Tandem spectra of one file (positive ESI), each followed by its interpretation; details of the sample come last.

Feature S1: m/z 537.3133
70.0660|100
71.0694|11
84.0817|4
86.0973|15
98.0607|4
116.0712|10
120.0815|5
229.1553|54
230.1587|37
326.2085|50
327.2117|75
Best ion formula, uncertain: C26H42N5O7+. What was isolated is the M+1 isotope of that ion. RT = 10.8 min

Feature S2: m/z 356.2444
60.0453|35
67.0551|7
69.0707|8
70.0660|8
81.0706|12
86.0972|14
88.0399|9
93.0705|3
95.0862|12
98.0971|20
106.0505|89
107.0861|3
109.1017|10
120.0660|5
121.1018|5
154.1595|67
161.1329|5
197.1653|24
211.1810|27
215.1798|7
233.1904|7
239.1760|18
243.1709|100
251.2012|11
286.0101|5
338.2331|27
Low-mass fragments fit 161.1329 C12H17+, 154.1595 C10H20N+, 121.1018 C9H13+, 120.0660 C4H10NO3+, 109.1017 C8H13+, 106.0505 C3H8NO3+, 98.0971 C6H12N+, 95.0862 C7H11+, 88.0399 C3H6NO2+, 86.0972 C5H12N+, 81.0706 C6H9+. RT = 10.8 min

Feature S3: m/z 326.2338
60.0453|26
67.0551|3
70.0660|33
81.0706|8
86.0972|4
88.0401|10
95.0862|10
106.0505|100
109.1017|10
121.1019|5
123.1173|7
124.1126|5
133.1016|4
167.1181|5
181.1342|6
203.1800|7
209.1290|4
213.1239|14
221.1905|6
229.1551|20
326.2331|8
C18H32NO4+; most likely C18H31NO4 as [M+H]+. No structure assigned. Class: Carboxylic acids and derivatives. RT = 10.8 min.
Annotated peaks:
  60.0453 C2H6NO+
  70.0660 C4H8N+
  81.0706 C6H9+
  86.0972 C5H12N+
  88.0401 C3H6NO2+
  95.0862 C7H11+
  106.0505 C3H8NO3+
  109.1017 C8H13+
  121.1019 C9H13+
  123.1173 C9H15+
  124.1126 C8H14N+
  203.1800 C15H23+
  221.1905 C15H25O+
  326.2331 C18H32NO4+ (precursor)

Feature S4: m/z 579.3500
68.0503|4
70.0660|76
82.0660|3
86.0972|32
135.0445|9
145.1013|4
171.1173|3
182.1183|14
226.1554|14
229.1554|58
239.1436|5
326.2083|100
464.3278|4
C28H47N6O7+; most likely C28H46N6O7 as [M+H]+. No structure assigned. This scan alone may not settle the call. RT = 10.9 min.
Annotated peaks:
  70.0660 C4H8N+
  86.0972 C5H12N+
  135.0445 C8H7O2+
  182.1183 C10H16NO2+
  226.1554 C11H20N3O2+
  229.1554 C11H21N2O3+
  239.1436 C17H19O+
  326.2083 C16H28N3O4+

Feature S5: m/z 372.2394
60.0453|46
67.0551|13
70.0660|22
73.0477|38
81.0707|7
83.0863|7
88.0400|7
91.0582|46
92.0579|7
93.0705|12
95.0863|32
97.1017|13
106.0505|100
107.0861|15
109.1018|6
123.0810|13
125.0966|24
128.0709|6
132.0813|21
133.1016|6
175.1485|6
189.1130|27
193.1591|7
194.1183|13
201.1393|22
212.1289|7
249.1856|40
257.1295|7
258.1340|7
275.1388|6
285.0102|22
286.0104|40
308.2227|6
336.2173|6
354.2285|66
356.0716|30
C19H34NO6+; most likely C19H33NO6 as [M+H]+. No structure assigned. RT = 10.9 min.
Annotated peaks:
  60.0453 C2H6NO+
  67.0551 C5H7+
  70.0660 C4H8N+
  81.0707 C6H9+
  83.0863 C6H11+
  88.0400 C3H6NO2+
  93.0705 C7H9+
  95.0863 C7H11+
  97.1017 C7H13+
  106.0505 C3H8NO3+
  107.0861 C8H11+
  109.1018 C8H13+
  123.0810 C8H11O+
  125.0966 C8H13O+
  128.0709 C6H10NO2+
  132.0813 C9H10N+
  133.1016 C10H13+
  175.1485 C13H19+
  189.1130 C9H17O4+
  193.1591 C13H21O+
  194.1183 C11H16NO2+
  212.1289 C11H18NO3+
  249.1856 C16H25O2+
  258.1340 C12H20NO5+
  308.2227 C18H30NO3+ (loss of CH2O2 + H2O)
  336.2173 C19H30NO4+ (loss of 2 H2O)
  354.2285 C19H32NO5+ (loss of H2O)

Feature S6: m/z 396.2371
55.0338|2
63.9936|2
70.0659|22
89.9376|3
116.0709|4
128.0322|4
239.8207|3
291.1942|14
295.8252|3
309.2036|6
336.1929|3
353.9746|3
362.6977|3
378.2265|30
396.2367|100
Mass differences fit H2O to 378.2265. Low-mass fragments fit 116.0709 C5H10NO2+, 70.0659 C4H8N+. Formula candidates: C19H35NNaO6+ 0.49. RT = 11.1 min

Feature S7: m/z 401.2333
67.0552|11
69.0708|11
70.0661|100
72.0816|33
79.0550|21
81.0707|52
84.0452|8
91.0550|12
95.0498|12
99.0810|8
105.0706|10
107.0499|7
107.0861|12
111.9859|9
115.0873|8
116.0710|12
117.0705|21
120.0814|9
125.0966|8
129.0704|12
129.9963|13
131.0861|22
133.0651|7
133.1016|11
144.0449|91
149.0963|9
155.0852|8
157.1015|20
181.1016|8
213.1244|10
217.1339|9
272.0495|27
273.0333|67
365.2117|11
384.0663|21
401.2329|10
Mass differences fit 2 H2O to 365.2117. Low-mass fragments fit 157.1015 C12H13+, 149.0963 C10H13O+, 133.1016 C10H13+, 131.0861 C10H11+, 129.0704 C10H9+, 125.0966 C8H13O+, 120.0814 C8H10N+, 117.0705 C9H9+, 116.0710 C5H10NO2+, 115.0873 C5H11N2O+, 107.0861 C8H11+, 107.0499 C7H7O+, 105.0706 C8H9+, 99.0810 C6H11O+, 95.0498 C6H7O+, 91.0550 C7H7+, 84.0452 C4H6NO+, 81.0707 C6H9+. RT = 11.2 min

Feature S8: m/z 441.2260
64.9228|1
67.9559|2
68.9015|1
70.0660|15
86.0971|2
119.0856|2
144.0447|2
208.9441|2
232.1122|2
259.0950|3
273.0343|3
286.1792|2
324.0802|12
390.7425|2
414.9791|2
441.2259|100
Low-mass fragments fit 144.0447 C9H6NO+, 119.0856 C9H11+, 86.0971 C5H12N+. RT = 11.2 min

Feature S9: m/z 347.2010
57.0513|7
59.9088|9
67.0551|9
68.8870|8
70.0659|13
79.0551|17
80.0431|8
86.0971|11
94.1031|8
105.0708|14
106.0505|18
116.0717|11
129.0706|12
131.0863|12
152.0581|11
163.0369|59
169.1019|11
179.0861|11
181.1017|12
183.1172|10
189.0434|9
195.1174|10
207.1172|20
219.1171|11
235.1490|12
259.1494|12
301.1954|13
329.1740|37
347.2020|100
Mass differences fit CH2O2 to 301.1954. Low-mass fragments fit 169.1019 C13H13+, 131.0863 C10H11+, 129.0706 C10H9+, 106.0505 C3H8NO3+, 86.0971 C5H12N+. RT = 11.2 min

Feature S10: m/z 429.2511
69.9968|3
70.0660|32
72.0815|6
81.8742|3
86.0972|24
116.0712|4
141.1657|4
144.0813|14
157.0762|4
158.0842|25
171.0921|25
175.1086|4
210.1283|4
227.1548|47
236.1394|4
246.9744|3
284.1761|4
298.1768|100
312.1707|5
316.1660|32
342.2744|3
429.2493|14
C23H33N4O4+; most likely C23H32N4O4 as [M+H]+. No structure assigned. RT = 11.2 min.
Annotated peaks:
  70.0660 C4H8N+
  72.0815 C4H10N+
  86.0972 C5H12N+
  144.0813 C10H10N+
  157.0762 C10H9N2+
  158.0842 C10H10N2+•
  171.0921 C11H11N2+
  210.1283 C15H16N+
  227.1548 C15H19N2+
  284.1761 C17H22N3O+
  298.1768 C14H24N3O4+
  316.1660 C17H22N3O3+
  429.2493 C23H33N4O4+ (precursor)

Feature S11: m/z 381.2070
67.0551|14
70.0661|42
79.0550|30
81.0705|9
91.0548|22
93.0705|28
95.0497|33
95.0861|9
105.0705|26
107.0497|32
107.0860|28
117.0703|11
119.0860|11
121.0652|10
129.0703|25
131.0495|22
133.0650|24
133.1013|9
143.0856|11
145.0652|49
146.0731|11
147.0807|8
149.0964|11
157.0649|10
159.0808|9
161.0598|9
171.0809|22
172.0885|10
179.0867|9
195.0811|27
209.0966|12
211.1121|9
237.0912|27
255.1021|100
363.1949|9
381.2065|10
Low-mass fragments fit 159.0808 C11H11O+, 149.0964 C10H13O+, 147.0807 C10H11O+, 143.0856 C11H11+, 133.1013 C10H13+, 133.0650 C9H9O+, 129.0703 C10H9+, 121.0652 C8H9O+, 119.0860 C9H11+, 117.0703 C9H9+, 107.0860 C8H11+, 107.0497 C7H7O+, 105.0705 C8H9+, 95.0861 C7H11+, 95.0497 C6H7O+, 93.0705 C7H9+, 91.0548 C7H7+, 81.0705 C6H9+, 79.0550 C6H7+. RT = 11.2 min

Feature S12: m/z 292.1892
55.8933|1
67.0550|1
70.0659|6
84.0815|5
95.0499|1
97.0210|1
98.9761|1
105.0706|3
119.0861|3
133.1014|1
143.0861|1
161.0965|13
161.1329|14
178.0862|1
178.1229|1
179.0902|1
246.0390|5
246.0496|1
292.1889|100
C15H27NNaO3+; most likely C15H27NO3 as [M+Na]+. No structure assigned. Another ion of the same compound would help confirm this. RT = 11.3 min.
Annotated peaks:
  67.0550 C5H7+
  70.0659 C4H8N+
  84.0815 C5H10N+
  95.0499 C6H7O+
  105.0706 C8H9+
  119.0861 C9H11+
  133.1014 C10H13+
  143.0861 C11H11+
  161.1329 C12H17+
  178.1229 C11H16NO+
  292.1889 C15H27NNaO3+ (precursor)

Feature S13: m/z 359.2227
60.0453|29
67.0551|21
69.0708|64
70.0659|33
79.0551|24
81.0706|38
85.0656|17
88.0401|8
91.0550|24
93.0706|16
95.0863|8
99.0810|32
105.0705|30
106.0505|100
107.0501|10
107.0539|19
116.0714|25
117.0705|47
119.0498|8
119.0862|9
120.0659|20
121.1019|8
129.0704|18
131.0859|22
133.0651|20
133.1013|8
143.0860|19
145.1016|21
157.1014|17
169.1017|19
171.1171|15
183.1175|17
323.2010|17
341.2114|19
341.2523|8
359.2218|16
Mass differences fit H2O to 341.2114, 2 H2O to 323.2010. Low-mass fragments fit 171.1171 C13H15+, 169.1017 C13H13+, 157.1014 C12H13+, 145.1016 C11H13+, 143.0860 C11H11+, 133.1013 C10H13+, 131.0859 C10H11+, 129.0704 C10H9+, 121.1019 C9H13+, 120.0659 C4H10NO3+, 119.0862 C9H11+, 117.0705 C9H9+, 116.0714 C5H10NO2+, 106.0505 C3H8NO3+, 105.0705 C8H9+, 99.0810 C6H11O+, 95.0863 C7H11+, 93.0706 C7H9+, 91.0550 C7H7+, 88.0401 C3H6NO2+, 85.0656 C5H9O+, 81.0706 C6H9+. RT = 11.3 min

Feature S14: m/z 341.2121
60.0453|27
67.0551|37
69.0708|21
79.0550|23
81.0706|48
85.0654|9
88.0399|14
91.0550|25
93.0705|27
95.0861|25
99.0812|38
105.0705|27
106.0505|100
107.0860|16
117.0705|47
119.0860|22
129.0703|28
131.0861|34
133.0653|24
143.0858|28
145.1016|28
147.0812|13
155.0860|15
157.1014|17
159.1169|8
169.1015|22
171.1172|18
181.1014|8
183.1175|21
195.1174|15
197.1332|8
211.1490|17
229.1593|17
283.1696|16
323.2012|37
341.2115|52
Composition C22H29O3+; not identified further. RT = 11.3 min.
Annotated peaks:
  67.0551 C5H7+
  69.0708 C5H9+
  79.0550 C6H7+
  81.0706 C6H9+
  85.0654 C5H9O+
  91.0550 C7H7+
  93.0705 C7H9+
  95.0861 C7H11+
  99.0812 C6H11O+
  105.0705 C8H9+
  107.0860 C8H11+
  117.0705 C9H9+
  119.0860 C9H11+
  129.0703 C10H9+
  131.0861 C10H11+
  133.0653 C9H9O+
  143.0858 C11H11+
  145.1016 C11H13+
  147.0812 C10H11O+
  155.0860 C12H11+
  157.1014 C12H13+
  159.1169 C12H15+
  169.1015 C13H13+
  171.1172 C13H15+
  181.1014 C14H13+
  183.1175 C14H15+
  195.1174 C15H15+
  197.1332 C15H17+
  211.1490 C16H19+
  229.1593 C16H21O+
  283.1696 C19H23O2+ (loss of C3H6O)
  323.2012 C22H27O2+ (loss of H2O)
  341.2115 C22H29O3+ (precursor)

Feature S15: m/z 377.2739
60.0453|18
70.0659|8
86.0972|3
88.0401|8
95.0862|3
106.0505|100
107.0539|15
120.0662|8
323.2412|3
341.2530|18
Mass differences fit 2 H2O to 341.2530. Low-mass fragments fit 120.0662 C4H10NO3+, 106.0505 C3H8NO3+, 88.0401 C3H6NO2+. RT = 11.4 min

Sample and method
Organism: Bacillus amyloliquefaciens
Acquired on: Q Exactive
Preparation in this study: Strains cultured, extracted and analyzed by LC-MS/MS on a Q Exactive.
Strain: GZYCT-4
Dataset: Tiny Earth JGI strains Batch 1
Accession: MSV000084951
